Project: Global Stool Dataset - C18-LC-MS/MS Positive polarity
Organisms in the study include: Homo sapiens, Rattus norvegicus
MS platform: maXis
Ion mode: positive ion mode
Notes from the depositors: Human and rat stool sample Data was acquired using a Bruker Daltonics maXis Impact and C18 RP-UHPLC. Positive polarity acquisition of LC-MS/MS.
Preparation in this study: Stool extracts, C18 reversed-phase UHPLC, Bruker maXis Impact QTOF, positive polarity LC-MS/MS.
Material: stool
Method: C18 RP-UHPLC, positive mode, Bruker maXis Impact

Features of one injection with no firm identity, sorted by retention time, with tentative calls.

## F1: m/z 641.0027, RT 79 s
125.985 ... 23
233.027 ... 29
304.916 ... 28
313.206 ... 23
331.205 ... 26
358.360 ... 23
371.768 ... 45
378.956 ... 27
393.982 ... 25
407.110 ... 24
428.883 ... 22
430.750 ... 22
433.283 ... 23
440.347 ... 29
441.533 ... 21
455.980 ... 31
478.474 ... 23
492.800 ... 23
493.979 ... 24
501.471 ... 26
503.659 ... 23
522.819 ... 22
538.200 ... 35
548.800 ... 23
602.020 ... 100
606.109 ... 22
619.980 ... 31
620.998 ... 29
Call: Precursor loses HF to 620.998. No confident formula. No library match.

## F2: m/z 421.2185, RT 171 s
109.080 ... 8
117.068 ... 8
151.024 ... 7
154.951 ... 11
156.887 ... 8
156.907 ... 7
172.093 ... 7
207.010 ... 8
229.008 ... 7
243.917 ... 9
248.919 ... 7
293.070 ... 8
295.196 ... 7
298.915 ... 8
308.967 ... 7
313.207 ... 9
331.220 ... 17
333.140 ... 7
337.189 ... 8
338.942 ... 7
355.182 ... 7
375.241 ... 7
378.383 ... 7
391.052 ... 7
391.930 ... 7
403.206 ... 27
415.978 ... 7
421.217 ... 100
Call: Tentative composition C21H34NaO7+. A better scan would help confirm this.

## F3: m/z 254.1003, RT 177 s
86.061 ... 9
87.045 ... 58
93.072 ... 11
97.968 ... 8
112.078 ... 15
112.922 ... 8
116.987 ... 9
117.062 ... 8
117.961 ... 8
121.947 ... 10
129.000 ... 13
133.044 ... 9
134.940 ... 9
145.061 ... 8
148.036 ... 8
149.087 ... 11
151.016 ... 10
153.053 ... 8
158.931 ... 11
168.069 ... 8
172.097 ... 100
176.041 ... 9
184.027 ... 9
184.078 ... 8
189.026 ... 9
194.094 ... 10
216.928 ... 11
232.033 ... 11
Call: Tentative composition C10H17NNaO5+. (p = 0.59).
Chance of each structure for C10H17NO5 [M+Na]+: 2-[acetyl(2-acetyloxyethyl)amino]ethyl acetate, CC(=O)OCCN(CCOC(C)=O)C(C)=O 0.40 | not listed 0.60
Assigned peaks: 172.097 = C8H14NO3+ (C2H3NaO2 lost) | 148.036 = C6H7NNaO2+ | 145.061 = C8H10NaO+ | 87.045 = C4H7O2+ | 86.061 = C4H8NO+

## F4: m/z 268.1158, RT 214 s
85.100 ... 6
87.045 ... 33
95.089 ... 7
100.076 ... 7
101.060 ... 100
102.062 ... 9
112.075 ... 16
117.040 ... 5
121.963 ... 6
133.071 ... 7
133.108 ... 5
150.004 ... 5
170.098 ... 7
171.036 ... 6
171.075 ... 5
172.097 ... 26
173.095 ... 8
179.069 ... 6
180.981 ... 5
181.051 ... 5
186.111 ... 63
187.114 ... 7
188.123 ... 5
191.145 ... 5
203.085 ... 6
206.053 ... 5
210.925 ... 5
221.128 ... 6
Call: Low-mass fragments fit 87.045 C4H7O2+, 85.100 C6H13+. Formula candidates: C13H18NO5+ (score 0.34, explains 64%). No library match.

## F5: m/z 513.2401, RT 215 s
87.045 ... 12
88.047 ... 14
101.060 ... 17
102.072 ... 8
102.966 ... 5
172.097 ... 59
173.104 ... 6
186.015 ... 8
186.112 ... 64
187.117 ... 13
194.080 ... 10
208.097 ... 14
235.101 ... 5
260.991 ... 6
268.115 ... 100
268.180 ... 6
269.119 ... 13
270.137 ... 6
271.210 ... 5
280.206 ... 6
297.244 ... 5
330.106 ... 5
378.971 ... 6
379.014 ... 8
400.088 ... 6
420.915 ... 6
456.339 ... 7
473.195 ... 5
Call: Tentative composition C22H38N2NaO10+. (p = 0.78).
Assigned peaks: 297.244 = C18H33O3+ | 268.115 = C11H19NNaO5+ | 208.097 = C11H14NO3+ | 186.112 = C9H16NO3+ | 173.104 = C9H14N2Na+ | 172.097 = C8H14NO3+ | 101.060 = C5H9O2+ | 87.045 = C4H7O2+

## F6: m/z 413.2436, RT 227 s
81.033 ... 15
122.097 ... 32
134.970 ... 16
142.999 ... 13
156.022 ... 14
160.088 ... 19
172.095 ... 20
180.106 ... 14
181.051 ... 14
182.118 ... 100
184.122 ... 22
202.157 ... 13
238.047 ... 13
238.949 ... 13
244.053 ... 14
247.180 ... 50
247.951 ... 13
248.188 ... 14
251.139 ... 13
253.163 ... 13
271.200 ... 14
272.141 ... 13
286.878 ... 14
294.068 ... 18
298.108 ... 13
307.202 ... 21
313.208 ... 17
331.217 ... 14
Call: Low-mass fragments fit 122.097 C8H12N+. No confident formula. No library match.

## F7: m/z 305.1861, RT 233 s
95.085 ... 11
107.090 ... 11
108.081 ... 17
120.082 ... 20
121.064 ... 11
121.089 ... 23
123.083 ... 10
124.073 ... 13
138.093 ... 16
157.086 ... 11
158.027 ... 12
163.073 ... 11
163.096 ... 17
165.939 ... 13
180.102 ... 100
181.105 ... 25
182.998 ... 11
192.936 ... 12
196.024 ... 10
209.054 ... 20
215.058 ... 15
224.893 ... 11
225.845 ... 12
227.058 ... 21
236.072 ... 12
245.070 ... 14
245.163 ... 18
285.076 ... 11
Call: Tentative composition C17H25N2O3+. Much of the strong signal is not assigned to this ion.

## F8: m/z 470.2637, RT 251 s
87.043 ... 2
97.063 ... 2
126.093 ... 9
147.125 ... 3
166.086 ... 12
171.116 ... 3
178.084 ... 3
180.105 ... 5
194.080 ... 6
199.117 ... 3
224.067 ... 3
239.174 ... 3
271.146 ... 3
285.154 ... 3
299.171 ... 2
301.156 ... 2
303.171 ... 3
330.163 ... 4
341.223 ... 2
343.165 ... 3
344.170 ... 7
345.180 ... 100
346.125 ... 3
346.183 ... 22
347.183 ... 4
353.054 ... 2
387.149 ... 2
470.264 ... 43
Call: Low-mass fragments fit 126.093 C7H12NO+. Formula candidates: C26H36N3O5+ (score 0.23, explains 86%). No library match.

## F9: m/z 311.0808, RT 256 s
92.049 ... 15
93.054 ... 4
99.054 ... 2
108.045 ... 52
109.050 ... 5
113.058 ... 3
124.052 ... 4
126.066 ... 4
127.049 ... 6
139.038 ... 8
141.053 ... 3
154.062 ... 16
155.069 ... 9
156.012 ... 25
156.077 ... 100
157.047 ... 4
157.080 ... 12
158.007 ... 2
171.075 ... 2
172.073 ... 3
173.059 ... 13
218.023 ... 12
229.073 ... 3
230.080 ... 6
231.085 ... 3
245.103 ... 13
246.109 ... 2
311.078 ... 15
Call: Likely Sulfadimethoxine, COc1cc(NS(=O)(=O)c2ccc(N)cc2)nc(OC)n1 (C12H14N4O4S, [M+H]+). Class: Benzene and substituted derivatives. (p = 0.77).
Chance of each structure for C12H14N4O4S [M+H]+: Sulfadimethoxine, COc1cc(NS(=O)(=O)c2ccc(N)cc2)nc(OC)n1 0.77 | sulphamoprine, COc1cc(OC)nc(NS(=O)(=O)c2ccc(N)cc2)n1 0.09 | Sulfadoxine, COc1ncnc(NS(=O)(=O)c2ccc(N)cc2)c1OC 0.05 | not listed 0.09
Assigned peaks: 311.078 = C12H15N4O4S+ (precursor) | 245.103 = C12H13N4O2+ (H2O2S lost) | 218.023 = C6H8N3O4S+ (*S(=O)(=O)Nc1cc(OC)nc(OC)n1) | 156.077 = C6H10N3O2+ (*Nc1cc(OC)nc(OC)n1) | 156.012 = C6H6NO2S+ (*S(=O)(=O)c1ccc(N)cc1) | 154.062 = C6H8N3O2+ (*Nc1cc(OC)nc(OC)n1) | 139.038 = C7H7O3+ | 108.045 = C6H6NO+ | 92.049 = C6H6N+ (*c1ccc(N)cc1)

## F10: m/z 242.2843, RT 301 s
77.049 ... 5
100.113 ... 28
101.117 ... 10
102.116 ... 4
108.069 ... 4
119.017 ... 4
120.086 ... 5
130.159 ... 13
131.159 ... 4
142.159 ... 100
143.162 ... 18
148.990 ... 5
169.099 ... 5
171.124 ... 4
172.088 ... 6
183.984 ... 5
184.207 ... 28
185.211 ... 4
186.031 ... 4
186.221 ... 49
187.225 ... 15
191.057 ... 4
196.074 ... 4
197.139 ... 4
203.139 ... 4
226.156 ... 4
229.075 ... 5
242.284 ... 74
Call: Tentative composition C16H36N+. A better scan would help confirm this. (p = 0.90).
Assigned peaks: 242.284 = C16H36N+ (precursor) | 186.221 = C12H28N+ (C4H8 lost) | 184.207 = C12H26N+ (C4H10 lost) | 142.159 = C9H20N+ | 130.159 = C8H20N+ | 100.113 = C6H14N+

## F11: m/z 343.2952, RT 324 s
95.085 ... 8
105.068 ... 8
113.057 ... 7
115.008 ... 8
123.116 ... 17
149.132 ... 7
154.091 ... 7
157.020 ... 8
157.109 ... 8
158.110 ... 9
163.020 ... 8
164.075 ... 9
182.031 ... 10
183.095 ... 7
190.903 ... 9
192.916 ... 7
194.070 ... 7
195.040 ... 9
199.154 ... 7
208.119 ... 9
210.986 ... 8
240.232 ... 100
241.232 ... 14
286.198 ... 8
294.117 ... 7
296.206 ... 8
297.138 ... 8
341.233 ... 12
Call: Tentative composition C19H39N2O3+. (p = 0.89).
Assigned peaks: 240.232 = C15H30NO+ | 149.132 = C11H17+ | 123.116 = C9H15+ | 95.085 = C7H11+

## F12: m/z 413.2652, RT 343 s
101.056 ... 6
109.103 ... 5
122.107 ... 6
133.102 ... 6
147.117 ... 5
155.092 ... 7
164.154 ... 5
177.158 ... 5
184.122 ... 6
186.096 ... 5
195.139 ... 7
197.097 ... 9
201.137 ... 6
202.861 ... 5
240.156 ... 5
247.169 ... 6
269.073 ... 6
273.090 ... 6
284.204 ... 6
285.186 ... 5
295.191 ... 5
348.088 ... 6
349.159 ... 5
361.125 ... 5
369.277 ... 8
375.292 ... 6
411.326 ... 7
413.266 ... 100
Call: Tentative composition C24H38NaO4+. A better scan would help confirm this.

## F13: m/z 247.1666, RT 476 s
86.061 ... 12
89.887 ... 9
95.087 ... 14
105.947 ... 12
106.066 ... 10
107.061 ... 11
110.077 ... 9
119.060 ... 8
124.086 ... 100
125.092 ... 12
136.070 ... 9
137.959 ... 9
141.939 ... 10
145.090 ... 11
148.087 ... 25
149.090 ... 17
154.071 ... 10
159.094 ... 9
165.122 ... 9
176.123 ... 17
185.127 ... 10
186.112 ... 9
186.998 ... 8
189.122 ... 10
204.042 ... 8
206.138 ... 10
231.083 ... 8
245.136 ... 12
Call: Tentative composition C12H19N6+. A better scan would help confirm this. (p = 0.71).
Assigned peaks: 148.087 = C8H10N3+ (C4H9N3 lost) | 124.086 = C6H10N3+ | 119.060 = C7H7N2+ | 107.061 = C6H7N2+ | 106.066 = C7H8N+

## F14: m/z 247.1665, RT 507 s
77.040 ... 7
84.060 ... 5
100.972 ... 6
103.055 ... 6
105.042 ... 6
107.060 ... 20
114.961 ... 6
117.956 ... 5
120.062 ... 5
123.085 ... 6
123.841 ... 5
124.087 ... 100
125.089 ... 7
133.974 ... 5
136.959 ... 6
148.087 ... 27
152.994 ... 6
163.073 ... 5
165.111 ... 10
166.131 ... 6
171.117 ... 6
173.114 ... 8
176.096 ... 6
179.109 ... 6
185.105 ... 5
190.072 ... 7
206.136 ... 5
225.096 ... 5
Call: Tentative composition C12H19N6+. A better scan would help confirm this. (p = 0.83).
Assigned peaks: 163.073 = C6H7N6+ (C6H12 lost) | 148.087 = C8H10N3+ (C4H9N3 lost) | 124.087 = C6H10N3+ | 107.060 = C6H7N2+ | 103.055 = C8H7+

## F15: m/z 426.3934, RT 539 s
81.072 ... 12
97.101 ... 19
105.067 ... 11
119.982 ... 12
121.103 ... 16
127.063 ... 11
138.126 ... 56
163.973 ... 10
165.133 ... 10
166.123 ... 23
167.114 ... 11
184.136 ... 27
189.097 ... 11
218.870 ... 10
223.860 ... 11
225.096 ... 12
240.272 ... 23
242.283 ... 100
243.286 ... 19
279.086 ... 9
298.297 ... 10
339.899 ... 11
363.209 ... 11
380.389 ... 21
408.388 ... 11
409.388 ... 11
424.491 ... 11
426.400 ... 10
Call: Tentative composition C26H52NO3+. Much of the strong signal is not assigned to this ion.

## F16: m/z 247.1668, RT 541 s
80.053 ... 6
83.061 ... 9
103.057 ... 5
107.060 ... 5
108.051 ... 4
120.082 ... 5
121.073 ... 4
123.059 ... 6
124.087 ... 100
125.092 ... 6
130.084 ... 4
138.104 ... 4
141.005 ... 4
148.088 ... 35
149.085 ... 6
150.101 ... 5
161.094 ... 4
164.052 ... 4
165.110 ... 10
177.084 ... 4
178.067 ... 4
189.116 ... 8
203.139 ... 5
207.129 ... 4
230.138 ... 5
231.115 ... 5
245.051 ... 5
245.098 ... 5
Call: The ion is C12H19N6+. A better scan would help confirm this. (p = 0.93).
Assigned peaks: 148.088 = C8H10N3+ (C4H9N3 lost) | 124.087 = C6H10N3+ | 120.082 = C8H10N+ | 107.060 = C6H7N2+ | 83.061 = C4H7N2+

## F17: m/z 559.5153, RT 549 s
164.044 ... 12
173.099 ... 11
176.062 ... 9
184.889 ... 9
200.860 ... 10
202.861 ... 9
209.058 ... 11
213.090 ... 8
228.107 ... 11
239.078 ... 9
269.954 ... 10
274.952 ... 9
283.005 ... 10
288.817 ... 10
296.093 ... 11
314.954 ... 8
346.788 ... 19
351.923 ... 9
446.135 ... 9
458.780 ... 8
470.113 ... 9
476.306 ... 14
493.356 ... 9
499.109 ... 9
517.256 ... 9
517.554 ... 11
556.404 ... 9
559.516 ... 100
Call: Tentative composition C34H68N2NaO2+. Another ion of the same compound would help confirm this.

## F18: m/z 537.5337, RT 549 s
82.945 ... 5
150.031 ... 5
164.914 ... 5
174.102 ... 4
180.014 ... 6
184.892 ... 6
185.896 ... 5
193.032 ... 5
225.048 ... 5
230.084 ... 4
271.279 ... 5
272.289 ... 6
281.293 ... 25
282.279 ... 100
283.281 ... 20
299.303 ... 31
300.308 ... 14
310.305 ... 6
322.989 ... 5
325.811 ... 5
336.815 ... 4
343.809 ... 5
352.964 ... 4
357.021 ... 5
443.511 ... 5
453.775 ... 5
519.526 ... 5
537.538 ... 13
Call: Ion C34H69N2O2+, likely [M+H]+ of C34H68N2O2; structure open. Class: Fatty Acyls. (p = 0.76).
Chance of each structure for C34H68N2O2 [M+H]+: N-[2-(hexadecanoylamino)ethyl]hexadecanamide, CCCCCCCCCCCCCCCC(=O)NCCNC(=O)CCCCCCCCCCCCCCC 0.23 | 2-hexyl-N-[2-(2-hexyldecanoylamino)ethyl]decanamide, CCCCCCCCC(CCCCCC)C(=O)NCCNC(=O)C(CCCCCC)CCCCCCCC 0.04 | not listed 0.73
Assigned peaks: 537.538 = C34H69N2O2+ (precursor) | 519.526 = C34H67N2O+ (H2O lost) | 299.303 = C18H39N2O+ | 282.279 = C18H36NO+ | 281.293 = C18H37N2+

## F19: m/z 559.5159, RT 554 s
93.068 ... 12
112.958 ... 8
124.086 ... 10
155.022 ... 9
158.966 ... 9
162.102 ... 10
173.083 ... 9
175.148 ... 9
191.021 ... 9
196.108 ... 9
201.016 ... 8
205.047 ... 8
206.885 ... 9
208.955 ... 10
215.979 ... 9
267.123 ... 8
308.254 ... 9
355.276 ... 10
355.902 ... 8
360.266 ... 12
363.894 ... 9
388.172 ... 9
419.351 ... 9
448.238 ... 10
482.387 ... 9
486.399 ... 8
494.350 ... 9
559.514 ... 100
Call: Tentative composition C34H68N2NaO2+. Another ion of the same compound would help confirm this.
